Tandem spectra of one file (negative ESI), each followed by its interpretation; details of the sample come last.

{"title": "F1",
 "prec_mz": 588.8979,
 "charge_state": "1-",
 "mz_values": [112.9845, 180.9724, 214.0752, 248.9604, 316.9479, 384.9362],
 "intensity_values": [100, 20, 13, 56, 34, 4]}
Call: Likely inorganic or metal-containing ion. tR 595 s. CE 40.

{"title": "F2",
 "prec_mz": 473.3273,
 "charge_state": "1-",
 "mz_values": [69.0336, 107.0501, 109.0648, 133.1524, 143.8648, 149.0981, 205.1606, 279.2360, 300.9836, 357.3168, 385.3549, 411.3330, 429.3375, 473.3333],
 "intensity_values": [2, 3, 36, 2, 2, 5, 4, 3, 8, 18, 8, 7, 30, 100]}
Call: Unassigned. tR 595 s. CE 40.

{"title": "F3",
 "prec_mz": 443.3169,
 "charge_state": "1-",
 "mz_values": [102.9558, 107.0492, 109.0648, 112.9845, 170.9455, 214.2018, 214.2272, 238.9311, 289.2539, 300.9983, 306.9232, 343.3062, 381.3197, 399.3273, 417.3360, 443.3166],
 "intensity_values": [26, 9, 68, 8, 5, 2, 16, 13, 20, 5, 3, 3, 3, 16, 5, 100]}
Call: Ion C28H43O4-, likely [M-H]- of C28H44O4; structure open. tR 595 s. CE 40.

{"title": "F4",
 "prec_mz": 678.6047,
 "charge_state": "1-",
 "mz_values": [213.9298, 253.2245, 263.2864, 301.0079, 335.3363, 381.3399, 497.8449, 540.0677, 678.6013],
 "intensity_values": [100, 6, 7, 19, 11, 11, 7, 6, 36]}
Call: Tentative composition C42H80NO5-. This scan alone may not settle the call. Much of the strong signal is not assigned to this ion. tR 595 s. CE 40.

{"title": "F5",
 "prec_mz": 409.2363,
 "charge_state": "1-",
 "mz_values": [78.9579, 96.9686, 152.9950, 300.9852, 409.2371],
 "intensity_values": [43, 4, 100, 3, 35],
 "label": ["O3P-", "H2O4P-", "C3H6O5P-", "", "precursor"]}
Call: Probably LPA 16:0, C19H39O7P, as [M-H]-. tR 596 s. CE 40.

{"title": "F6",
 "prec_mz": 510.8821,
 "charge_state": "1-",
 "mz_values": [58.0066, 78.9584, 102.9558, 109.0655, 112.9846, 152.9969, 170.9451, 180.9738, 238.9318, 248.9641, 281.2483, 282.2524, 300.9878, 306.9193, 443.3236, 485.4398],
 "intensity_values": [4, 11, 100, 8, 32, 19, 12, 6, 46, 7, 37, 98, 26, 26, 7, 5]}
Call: Likely inorganic or metal-containing ion. The spectrum may be mixed. tR 596 s. CE 40.

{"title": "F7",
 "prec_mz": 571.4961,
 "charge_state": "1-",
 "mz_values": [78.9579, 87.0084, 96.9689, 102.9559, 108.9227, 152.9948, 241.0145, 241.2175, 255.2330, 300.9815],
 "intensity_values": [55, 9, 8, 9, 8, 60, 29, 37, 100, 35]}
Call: Tentative composition C34H68ClN2O2-. This ion alone may not settle the call. The spectrum may be mixed. tR 597 s. CE 40.

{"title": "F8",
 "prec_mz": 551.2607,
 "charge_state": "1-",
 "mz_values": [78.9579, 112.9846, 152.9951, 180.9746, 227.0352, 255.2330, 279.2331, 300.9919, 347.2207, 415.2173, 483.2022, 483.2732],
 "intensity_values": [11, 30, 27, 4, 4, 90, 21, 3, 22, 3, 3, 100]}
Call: The ion is C23H45NaO11P-. This ion alone may not settle the call. tR 597 s. CE 40.

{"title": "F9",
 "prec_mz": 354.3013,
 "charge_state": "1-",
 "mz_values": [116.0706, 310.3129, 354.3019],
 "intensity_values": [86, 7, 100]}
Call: Tentative formulas, best first: C21H40NO3- (score 0.90, explains 50%). Top candidate: [M-H]- of C21H41NO3. tR 597 s. CE 40.

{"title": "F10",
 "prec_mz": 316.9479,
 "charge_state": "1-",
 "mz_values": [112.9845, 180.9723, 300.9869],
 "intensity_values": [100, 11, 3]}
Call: Reads as salt cluster ion (C5HO6F6Na2-). tR 597 s. CE 40.

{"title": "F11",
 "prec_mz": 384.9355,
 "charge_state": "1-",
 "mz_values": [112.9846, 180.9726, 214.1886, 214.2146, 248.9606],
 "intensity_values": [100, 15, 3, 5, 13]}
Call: Reads as salt cluster ion (C6O6F9Na2-). tR 598 s. CE 40.

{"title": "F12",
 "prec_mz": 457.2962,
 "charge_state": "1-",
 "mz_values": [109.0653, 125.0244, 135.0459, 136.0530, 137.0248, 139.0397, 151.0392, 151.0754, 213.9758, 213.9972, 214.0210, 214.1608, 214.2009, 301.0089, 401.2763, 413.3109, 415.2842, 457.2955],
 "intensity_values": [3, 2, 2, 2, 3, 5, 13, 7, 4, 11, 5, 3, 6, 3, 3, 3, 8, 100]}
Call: Ion C28H41O5-, likely [M-H]- of C28H42O5; structure open. tR 598 s. CE 40.

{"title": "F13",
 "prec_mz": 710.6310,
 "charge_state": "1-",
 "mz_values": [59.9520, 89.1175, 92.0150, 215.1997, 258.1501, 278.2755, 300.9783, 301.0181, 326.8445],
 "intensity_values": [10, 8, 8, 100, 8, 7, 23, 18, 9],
 "label": ["", "", "", "C13H27O2-", "", "", "", "", ""]}
Call: Tentative composition C43H84NO6-. tR 598 s. CE 40.

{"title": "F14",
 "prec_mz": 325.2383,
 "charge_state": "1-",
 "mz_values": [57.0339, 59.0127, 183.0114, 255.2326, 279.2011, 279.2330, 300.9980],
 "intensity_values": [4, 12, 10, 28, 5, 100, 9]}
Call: Tentative composition C19H33O4-. tR 599 s. CE 40.

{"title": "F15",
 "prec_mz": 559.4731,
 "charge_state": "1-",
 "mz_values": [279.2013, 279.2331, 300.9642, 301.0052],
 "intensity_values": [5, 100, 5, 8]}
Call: The ion is C36H63O4-. tR 600 s. CE 40.

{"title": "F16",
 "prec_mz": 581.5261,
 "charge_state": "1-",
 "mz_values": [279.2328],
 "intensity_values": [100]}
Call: Tentative composition C35H69N2O4-. This ion alone may not settle the call. The spectrum may be mixed. tR 601 s. CE 40.

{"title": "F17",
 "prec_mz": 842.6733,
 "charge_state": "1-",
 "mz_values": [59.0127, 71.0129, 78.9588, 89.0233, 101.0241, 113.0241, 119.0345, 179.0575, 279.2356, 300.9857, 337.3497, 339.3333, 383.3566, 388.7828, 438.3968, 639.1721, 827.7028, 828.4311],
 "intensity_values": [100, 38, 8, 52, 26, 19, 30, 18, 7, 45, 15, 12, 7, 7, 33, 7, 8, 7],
 "label": ["C2H3O2-", "C3H3O2-", "", "C3H5O3-", "C4H5O3-", "C5H5O3-", "C4H7O4-", "C9H9NO3-•", "", "", "", "", "", "", "", "", "", ""]}
Call: Ion C48H92NO10-, likely [M-H]- of C48H93NO10; structure open. tR 601 s. CE 40.

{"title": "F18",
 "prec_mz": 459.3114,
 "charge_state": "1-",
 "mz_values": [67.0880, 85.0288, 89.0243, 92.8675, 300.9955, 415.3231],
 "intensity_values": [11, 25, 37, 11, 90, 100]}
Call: No annotation. tR 602 s. CE 40.

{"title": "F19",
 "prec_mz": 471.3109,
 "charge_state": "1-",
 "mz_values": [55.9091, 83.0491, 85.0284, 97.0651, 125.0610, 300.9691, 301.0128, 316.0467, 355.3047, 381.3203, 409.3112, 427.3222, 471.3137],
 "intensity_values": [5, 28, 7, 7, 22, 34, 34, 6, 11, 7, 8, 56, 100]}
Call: Unassigned. tR 602 s. CE 40.

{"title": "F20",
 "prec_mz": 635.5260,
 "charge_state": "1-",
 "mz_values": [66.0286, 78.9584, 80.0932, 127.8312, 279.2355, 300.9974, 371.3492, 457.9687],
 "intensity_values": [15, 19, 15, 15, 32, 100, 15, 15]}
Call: Tentative composition C39H71O6-. Much of the strong signal is not assigned to this ion. tR 603 s. CE 40.

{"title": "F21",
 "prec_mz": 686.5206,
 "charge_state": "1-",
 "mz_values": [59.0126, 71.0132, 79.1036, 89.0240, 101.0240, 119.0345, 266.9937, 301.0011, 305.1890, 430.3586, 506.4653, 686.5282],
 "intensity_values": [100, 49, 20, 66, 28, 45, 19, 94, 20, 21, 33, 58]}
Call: No annotation. The spectrum may be mixed. tR 603 s. CE 40.

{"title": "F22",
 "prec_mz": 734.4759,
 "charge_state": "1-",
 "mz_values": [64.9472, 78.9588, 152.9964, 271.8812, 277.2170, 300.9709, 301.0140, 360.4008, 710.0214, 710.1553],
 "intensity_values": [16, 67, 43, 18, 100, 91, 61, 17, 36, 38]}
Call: The ion is C41H69NO8P-. tR 603 s. CE 40.

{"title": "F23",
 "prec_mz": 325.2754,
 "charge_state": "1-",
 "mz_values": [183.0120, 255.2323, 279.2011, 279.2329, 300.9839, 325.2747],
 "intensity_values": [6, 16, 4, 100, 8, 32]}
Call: The ion is C20H37O3-. The spectrum may be mixed. tR 603 s. CE 40.

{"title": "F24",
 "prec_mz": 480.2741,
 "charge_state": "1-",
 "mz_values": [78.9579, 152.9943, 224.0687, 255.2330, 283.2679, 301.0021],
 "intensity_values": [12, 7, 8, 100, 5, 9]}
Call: The ion is C22H43NO8P-. This scan alone may not settle the call. The spectrum may be mixed. tR 604 s. CE 40.

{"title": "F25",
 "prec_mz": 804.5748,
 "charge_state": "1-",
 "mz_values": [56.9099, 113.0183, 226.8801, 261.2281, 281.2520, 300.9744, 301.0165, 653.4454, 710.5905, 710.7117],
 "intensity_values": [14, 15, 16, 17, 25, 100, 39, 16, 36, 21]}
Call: Tentative composition C43H83NO10P-. tR 604 s. CE 40.

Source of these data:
Organism or sample type: Triticum aestivum
Instrument: Thermo Q Exactive HF-X Orbitrap
Run details: material: grain; extract: 80% methanol; strain: Zhoumai 22; method: negative polarity, C18; cultivar: ZM22; sample source: wheat grains
Title: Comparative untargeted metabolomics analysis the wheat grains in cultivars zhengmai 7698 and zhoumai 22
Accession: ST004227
